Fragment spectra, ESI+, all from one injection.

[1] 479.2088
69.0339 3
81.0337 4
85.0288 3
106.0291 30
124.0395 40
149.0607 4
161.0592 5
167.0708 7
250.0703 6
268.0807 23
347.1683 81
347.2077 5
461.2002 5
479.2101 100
Best ion formula, uncertain: C19H36NaO12+. A better scan would help confirm this. RT 136 s.

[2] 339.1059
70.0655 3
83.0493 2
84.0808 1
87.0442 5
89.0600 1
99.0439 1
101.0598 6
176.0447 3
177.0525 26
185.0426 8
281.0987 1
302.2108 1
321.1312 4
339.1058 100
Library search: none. No confident formula. Precursor loses C6H10O5 to 177.0525. Small ions: 101.0598 C5H9O2+, 87.0442 C4H7O2+, 83.0493 C5H7O+, 70.0655 C4H8N+. RT 139 s.

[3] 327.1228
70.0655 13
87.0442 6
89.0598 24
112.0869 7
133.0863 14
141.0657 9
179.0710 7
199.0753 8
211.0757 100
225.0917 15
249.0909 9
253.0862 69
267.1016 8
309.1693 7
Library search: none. No confident formula. Small ions: 141.0657 C6H9N2O2+, 133.0863 C6H13O3+, 112.0869 C5H10N3+, 89.0598 C4H9O2+, 87.0442 C4H7O2+, 70.0655 C4H8N+. Commonly read as 89.0598 (polyethylene glycol unit), though other structures fit. RT 139 s.

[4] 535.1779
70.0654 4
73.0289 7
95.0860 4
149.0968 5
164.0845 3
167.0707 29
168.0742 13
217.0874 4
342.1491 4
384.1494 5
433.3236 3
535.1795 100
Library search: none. No confident formula. Small ions: 149.0968 C10H13O+, 95.0860 C7H11+, 73.0289 C3H5O2+, 70.0654 C4H8N+. RT 142 s.

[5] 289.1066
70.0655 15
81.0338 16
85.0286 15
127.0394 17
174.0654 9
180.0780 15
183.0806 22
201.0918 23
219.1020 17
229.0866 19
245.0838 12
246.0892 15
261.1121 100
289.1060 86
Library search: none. No confident formula. Precursor loses CO to 261.1121, C2H4O2 to 229.0866. Small ions: 127.0394 C6H7O3+, 85.0286 C4H5O2+, 81.0338 C5H5O+, 70.0655 C4H8N+. RT 146 s.

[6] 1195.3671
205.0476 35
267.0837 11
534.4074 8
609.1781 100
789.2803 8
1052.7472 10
Composition C52H68NaO30+; not identified further. This ion alone may not settle the call. Much of the strong signal is not assigned to this ion. RT 149 s.

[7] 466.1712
69.0338 12 C4H5O+
81.0337 17 C5H5O+
85.0286 5 C4H5O2+
97.0286 10 C5H5O2+
106.0289 61 C6H4NO+
109.0286 19 C6H5O2+
124.0395 100 C6H6NO2+
127.0392 6 C6H7O3+
137.0598 50 C8H9O2+
232.0614 4
250.0710 36 C12H12NO5+
268.0816 49 C12H14NO6+
449.1808 10
466.1715 10 precursor
C22H28NO10+; most likely C22H27NO10 as [M+H]+. No structure assigned. RT 152 s.
Chance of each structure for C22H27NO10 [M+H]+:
  COc1cc(CC(O)CO)ccc1OC1OC(COC(=O)c2cccnc2)C(O)C(O)C1O (in silico) 0.11
  not listed 0.89

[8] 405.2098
124.0395 4
137.0599 13 C8H9O2+
167.0707 3
268.0817 6
347.1683 92 C14H28NaO8+ (loss of C3H6O)
348.1718 6
405.2104 100 precursor
C17H34NaO9+; most likely C17H34O9 as [M+Na]+. No structure assigned. This ion alone may not settle the call. RT 153 s.

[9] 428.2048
70.0657 6 C4H8N+
86.0967 12 C5H12N+
181.0499 17 C9H9O4+
184.0736 100 C5H15NO4P+
A weak lead: LPC 9:1;O2, C17H34NO9P, [M+H]+. RT 154 s.

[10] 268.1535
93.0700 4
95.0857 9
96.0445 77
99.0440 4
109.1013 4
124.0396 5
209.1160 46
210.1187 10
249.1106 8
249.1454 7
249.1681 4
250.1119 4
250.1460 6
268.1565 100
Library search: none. No confident formula. Small ions: 124.0396 C6H6NO2+, 109.1013 C8H13+, 99.0440 C5H7O2+, 96.0445 C5H6NO+, 95.0857 C7H11+. RT 160 s.

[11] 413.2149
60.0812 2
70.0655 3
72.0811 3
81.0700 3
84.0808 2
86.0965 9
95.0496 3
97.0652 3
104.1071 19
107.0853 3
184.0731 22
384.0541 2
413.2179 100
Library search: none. No confident formula. Small ions: 107.0853 C8H11+, 104.1071 C5H14NO+, 97.0652 C6H9O+, 95.0496 C6H7O+, 86.0965 C5H12N+, 84.0808 C5H10N+, 81.0700 C6H9+, 72.0811 C4H10N+, 70.0655 C4H8N+, 60.0812 C3H10N+. Commonly read as 104.1071 (choline), though other structures fit. RT 160 s.

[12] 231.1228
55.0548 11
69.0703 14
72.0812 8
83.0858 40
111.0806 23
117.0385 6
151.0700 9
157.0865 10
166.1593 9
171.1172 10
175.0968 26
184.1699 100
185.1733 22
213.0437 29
Composition C11H19O5+; not identified further. A better scan would help confirm this. RT 161 s.

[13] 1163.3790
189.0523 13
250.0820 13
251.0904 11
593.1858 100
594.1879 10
Best ion formula, uncertain: C52H68NaO28+. This ion alone may not settle the call. Much of the strong signal is not assigned to this ion. RT 164 s.

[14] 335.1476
167.0703 21 C9H11O3+
181.1015 8 C14H13+
187.0762 9
188.0834 16
193.0863 10 C11H13O3+
205.0860 5 C12H13O3+
207.0813 9 C15H11O+
219.1020 4 C13H15O3+
220.1096 25 C13H16O3+•
239.1062 8 C16H15O2+ (loss of H9NaO4)
285.1133 16
316.1888 6
317.1393 35
335.1479 100 precursor
Best ion formula, uncertain: C16H24NaO6+. A better scan would help confirm this. RT 167 s.

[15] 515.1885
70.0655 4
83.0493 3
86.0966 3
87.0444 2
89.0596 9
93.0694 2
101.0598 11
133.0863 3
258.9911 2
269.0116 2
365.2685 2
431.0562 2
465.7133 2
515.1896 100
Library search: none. No confident formula. Small ions: 133.0863 C6H13O3+, 101.0598 C5H9O2+, 89.0596 C4H9O2+, 87.0444 C4H7O2+, 86.0966 C5H12N+, 83.0493 C5H7O+, 70.0655 C4H8N+. Commonly read as 133.0863 (polyethylene glycol unit), 89.0596 (polyethylene glycol unit), 86.0966 (leucine or isoleucine immonium), though other structures fit. RT 174 s.

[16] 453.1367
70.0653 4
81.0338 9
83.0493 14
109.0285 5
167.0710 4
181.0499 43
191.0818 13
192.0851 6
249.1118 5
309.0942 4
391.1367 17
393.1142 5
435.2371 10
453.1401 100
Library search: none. No confident formula. Small ions: 167.0710 C9H11O3+, 109.0285 C6H5O2+, 83.0493 C5H7O+, 81.0338 C5H5O+, 70.0653 C4H8N+. RT 177 s.

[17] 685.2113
79.0543 4 C6H7+
81.0338 13 C5H5O+
83.0494 5 C5H7O+
131.0853 4
175.0370 99 C8H8NaO3+
181.0497 100 C9H9O4+
182.0544 5
205.0469 5 C9H10NaO4+
220.0343 4
249.1123 5 C14H17O4+
365.0850 4 C15H18NaO9+
371.0316 3
380.4609 4
685.2112 46 precursor
C32H38NaO15+; most likely C32H38O15 as [M+Na]+. No structure assigned. A better scan would help confirm this. RT 178 s.

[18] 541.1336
87.0443 18 C4H7O2+
89.0598 10 C4H9O2+
133.0862 6 C6H13O3+
137.0598 4 C8H9O2+
151.0387 4
181.0503 12 C9H9O4+
257.0447 69 C14H9O5+
258.0513 4
287.0556 5 C15H11O6+
409.0923 100 C22H17O8+
410.0967 6
C27H25O12+; most likely C27H24O12 as [M+H]+. No structure assigned. RT 180 s.

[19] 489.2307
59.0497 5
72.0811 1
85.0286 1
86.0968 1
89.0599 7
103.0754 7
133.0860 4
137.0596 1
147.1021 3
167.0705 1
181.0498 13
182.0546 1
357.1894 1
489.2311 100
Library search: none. No confident formula. Small ions: 147.1021 C7H15O3+, 133.0860 C6H13O3+, 103.0754 C5H11O2+, 89.0599 C4H9O2+, 86.0968 C5H12N+, 85.0286 C4H5O2+, 72.0811 C4H10N+, 59.0497 C3H7O+. Commonly read as 133.0860 (polyethylene glycol unit), 89.0599 (polyethylene glycol unit), though other structures fit. RT 180 s.

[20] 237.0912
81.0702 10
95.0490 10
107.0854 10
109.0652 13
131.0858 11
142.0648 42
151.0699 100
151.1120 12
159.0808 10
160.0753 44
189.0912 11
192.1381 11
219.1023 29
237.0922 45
Composition C16H13O2+; not identified further. A better scan would help confirm this. Much of the strong signal is not assigned to this ion. RT 183 s.

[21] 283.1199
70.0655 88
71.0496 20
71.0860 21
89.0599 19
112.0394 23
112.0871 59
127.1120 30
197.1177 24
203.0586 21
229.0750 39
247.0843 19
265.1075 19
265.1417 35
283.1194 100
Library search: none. No confident formula. Small ions: 127.1120 C8H15O+, 112.0871 C5H10N3+, 112.0394 C5H6NO2+, 89.0599 C4H9O2+, 71.0860 C5H11+, 71.0496 C4H7O+, 70.0655 C4H8N+. Commonly read as 89.0599 (polyethylene glycol unit), 70.0655 (proline immonium), though other structures fit. RT 183 s.

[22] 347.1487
93.0701 23 C7H9+
107.0492 30 C7H7O+
121.0649 30 C8H9O+
137.0600 39 C8H9O2+
147.0443 98 C9H7O2+
147.0805 29 C10H11O+
149.0604 34 C9H9O2+
167.0705 72 C9H11O3+
175.0758 100 C11H11O2+
180.1020 24
181.0864 76 C10H13O3+
193.0868 22 C11H13O3+
329.1103 36
347.1510 34 precursor
C19H23O6+; most likely C19H22O6 as [M+H]+. No structure assigned. RT 184 s.

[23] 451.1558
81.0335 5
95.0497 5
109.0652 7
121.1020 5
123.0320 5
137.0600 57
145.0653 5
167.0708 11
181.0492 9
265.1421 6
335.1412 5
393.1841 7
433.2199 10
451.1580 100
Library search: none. No confident formula. Small ions: 167.0708 C9H11O3+, 121.1020 C9H13+, 109.0652 C7H9O+, 95.0497 C6H7O+, 81.0335 C5H5O+. RT 192 s.

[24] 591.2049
73.0289 8 C3H5O2+
73.0652 4
87.0442 13 C4H7O2+
89.0599 100 C4H9O2+
131.0705 4
133.0861 52 C6H13O3+
177.1124 8 C8H17O4+
190.0245 10
447.3464 4
591.2036 19 precursor
Tentatively COc1cc(C(=O)OCC2OC(OCC(CO)Oc3ccc(CCCO)cc3OC)C(O)C(O)C2O)ccc1O or a related isomer (C27H36O13, [M+Na]+). RT 192 s.
Chance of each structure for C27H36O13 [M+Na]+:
  COc1cc(C(=O)OCC2OC(OCC(CO)Oc3ccc(CCCO)cc3OC)C(O)C(O)C2O)ccc1O 0.54
  not listed 0.46

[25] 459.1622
89.0598 28 C4H9O2+
133.0865 12 C6H13O3+
166.0865 19
232.0710 100 C11H13NaO4+•
233.0751 7
459.1631 66 precursor
[M+Na]+ of C22H28O9; best candidate, uncertain: COc1cc(C(O)C(CO)Oc2c(OC)cc(C=CCO)cc2OC)cc(OC)c1O. RT 194 s.
Chance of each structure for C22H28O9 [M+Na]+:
  COc1cc(C(O)C(CO)Oc2c(OC)cc(C=CCO)cc2OC)cc(OC)c1O 0.50
  not listed 0.50

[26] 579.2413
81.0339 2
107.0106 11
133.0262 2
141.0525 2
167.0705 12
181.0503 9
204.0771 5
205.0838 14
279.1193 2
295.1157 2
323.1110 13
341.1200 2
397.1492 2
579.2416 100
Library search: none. No confident formula. Small ions: 81.0339 C5H5O+. RT 195 s.

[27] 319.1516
89.0597 1 C4H9O2+
93.0702 1 C7H9+
99.0443 2 C5H7O2+
105.0699 1 C8H9+
121.0646 2 C8H9O+
123.0443 4 C7H7O2+
147.0440 2 C9H7O2+
149.0595 3 C9H9O2+
151.0390 5 C8H7O3+
165.0546 1 C9H9O3+
167.0342 11 C8H7O4+
177.0550 7 C10H9O3+
301.1413 3 C16H22NaO4+ (loss of H2O)
319.1517 100 precursor
C16H24NaO5+; most likely C16H24O5 as [M+Na]+. No structure assigned. RT 196 s.

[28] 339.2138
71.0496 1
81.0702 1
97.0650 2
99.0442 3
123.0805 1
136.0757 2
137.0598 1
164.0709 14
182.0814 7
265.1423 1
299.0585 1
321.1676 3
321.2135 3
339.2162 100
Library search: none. No confident formula. Small ions: 136.0757 C8H10NO+, 123.0805 C8H11O+, 99.0442 C5H7O2+, 97.0650 C6H9O+, 81.0702 C6H9+, 71.0496 C4H7O+. Commonly read as 136.0757 (tyrosine immonium), though other structures fit. RT 199 s.

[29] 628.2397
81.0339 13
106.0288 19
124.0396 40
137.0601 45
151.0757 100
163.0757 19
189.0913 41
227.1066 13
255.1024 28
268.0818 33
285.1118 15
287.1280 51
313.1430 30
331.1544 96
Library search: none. Ranked ion formulas (unconfirmed): C32H38NO12+, score 0.35. Small ions: 137.0601 C8H9O2+, 124.0396 C6H6NO2+, 81.0339 C5H5O+. RT 207 s.

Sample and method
Organism: Homo sapiens
Mass spectrometer: Q Exactive
Study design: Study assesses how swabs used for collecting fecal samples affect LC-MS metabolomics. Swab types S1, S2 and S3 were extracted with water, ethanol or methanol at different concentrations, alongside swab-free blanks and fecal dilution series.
Sample: method: C18 RP-UHPLC Q Exactive positive; swab type: S2; extract: 50% ethanol; material: feces
Study: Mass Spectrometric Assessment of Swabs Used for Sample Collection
Tags: Swab, metabolomics, GNPS, feces
